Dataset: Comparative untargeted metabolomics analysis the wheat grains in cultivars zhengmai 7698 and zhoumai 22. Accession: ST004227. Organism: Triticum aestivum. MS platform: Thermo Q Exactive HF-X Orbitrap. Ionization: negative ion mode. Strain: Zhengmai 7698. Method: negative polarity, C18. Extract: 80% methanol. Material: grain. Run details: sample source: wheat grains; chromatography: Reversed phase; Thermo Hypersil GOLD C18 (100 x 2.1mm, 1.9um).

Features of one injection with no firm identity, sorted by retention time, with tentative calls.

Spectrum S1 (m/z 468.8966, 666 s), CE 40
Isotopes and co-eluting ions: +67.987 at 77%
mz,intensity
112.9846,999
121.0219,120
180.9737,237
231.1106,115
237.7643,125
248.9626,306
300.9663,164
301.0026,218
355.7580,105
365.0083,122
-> Likely salt cluster ion: C7H3O10F6Na3K-.

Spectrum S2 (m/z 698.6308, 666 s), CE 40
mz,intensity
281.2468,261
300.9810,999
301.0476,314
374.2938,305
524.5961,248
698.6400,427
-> Ion formula probably C42H84NO6-. Much of the strong signal is not assigned to this ion. The spectrum may be mixed.

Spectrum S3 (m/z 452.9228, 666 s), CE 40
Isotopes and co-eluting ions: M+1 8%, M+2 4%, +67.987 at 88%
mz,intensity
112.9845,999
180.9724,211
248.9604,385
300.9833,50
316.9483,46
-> Reads as inorganic or metal-containing ion.

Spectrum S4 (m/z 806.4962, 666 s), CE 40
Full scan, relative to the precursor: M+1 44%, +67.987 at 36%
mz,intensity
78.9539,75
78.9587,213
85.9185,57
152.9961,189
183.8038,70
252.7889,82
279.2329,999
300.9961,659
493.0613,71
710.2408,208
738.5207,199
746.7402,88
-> Ion formula C42H74NNaO10P-; adduct and structure open. Another ion of the same compound would help confirm this.

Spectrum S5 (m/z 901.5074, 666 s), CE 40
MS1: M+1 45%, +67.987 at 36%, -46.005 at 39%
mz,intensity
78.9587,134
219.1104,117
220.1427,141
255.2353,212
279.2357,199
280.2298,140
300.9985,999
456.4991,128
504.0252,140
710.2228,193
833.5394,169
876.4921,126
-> Ion formula probably C44H79NaO15P-. Another ion of the same compound would help confirm this.

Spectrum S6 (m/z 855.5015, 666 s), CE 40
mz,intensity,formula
279.2387,177,
300.9556,181,
300.9950,999,C7H10O11P-
454.1763,132,C29H26O5-•
618.6966,115,
710.3397,195,C36H55O12P-•
-> Likely formula C45H77O13P ([M-H]-, ion C45H76O13P-). A better scan would help confirm this. The spectrum may be mixed.

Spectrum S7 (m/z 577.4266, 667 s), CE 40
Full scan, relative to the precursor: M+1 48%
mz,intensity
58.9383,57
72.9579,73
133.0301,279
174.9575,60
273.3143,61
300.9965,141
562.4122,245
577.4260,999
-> Ion formula C38H57O4-; adduct and structure open. A better scan would help confirm this.

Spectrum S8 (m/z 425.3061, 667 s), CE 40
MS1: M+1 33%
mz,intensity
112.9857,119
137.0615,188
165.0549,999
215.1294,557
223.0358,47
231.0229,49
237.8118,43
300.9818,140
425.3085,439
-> Ion formula C28H41O3-; adduct and structure open. A better scan would help confirm this.

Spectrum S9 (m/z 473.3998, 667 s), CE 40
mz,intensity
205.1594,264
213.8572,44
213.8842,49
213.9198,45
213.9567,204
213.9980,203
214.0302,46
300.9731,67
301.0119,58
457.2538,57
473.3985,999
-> Ion formula C31H53O3-; adduct and structure open. The spectrum may be mixed.

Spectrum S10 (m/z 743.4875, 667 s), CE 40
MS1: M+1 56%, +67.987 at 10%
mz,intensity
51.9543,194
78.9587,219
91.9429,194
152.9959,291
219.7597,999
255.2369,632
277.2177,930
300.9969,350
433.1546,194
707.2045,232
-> Ion formula C40H72O10P-; adduct and structure open. Much of the strong signal is not assigned to this ion.

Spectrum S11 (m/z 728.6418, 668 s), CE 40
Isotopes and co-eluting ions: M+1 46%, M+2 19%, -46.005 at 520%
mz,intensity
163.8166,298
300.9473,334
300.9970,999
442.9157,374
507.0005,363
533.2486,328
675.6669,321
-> Ion formula probably C43H86NO7-. Another ion of the same compound would help confirm this. Much of the strong signal is not assigned to this ion.

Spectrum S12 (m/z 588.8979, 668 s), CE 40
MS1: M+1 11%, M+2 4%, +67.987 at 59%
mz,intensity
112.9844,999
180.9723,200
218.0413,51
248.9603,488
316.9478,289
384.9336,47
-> Reads as inorganic or metal-containing ion.

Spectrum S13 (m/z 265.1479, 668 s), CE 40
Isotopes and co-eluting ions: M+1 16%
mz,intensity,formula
89.9072,23,
96.9588,793,HO4S-
112.9844,110,
115.9202,22,
178.9939,33,
182.0613,22,
214.2656,158,
216.9915,81,
244.9847,41,
265.1477,999,precursor
-> Likely Dodecyl sulfate, CCCCCCCCCCCCOS(=O)(=O)O or a close isomer (C12H26O4S, [M-H]-).
Structure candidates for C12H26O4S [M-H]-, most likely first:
- Dodecyl sulfate, CCCCCCCCCCCCOS(=O)(=O)O (0.88)
- none of these (0.12)

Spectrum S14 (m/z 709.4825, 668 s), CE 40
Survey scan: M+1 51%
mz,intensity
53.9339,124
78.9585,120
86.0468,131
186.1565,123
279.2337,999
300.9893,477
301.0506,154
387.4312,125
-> Ion formula probably C40H70O8P-. A better scan would help confirm this.

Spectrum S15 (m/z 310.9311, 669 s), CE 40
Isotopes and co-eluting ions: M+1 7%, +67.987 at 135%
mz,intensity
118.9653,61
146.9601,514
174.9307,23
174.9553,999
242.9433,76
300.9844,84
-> Reads as inorganic or metal-containing ion.
